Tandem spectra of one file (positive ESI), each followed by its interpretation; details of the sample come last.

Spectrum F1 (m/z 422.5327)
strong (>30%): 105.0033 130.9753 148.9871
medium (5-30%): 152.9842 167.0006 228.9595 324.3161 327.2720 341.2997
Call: Likely inorganic or metal-containing ion. A better scan would help confirm this. (p = 0.78). tR 329 s.

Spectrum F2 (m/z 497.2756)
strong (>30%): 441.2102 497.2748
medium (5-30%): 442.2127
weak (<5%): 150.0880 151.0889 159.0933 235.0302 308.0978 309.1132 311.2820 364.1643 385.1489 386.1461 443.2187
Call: Tentative composition C26H34N8NaO+. A better scan would help confirm this. tR 340 s.

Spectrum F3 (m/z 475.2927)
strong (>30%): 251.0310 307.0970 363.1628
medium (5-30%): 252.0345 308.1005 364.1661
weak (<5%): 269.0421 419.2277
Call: Tentative composition C26H35N8O+. Another ion of the same compound would help confirm this. Some main peaks are unassigned, so the spectrum may be mixed. tR 339 s.

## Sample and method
Organism listed for the study: Skin microbe isolates
Mass spectrometer: impact HD
This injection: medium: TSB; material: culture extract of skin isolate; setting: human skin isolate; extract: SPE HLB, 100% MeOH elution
Title: Human Skin Microbiome Isolates
Tags: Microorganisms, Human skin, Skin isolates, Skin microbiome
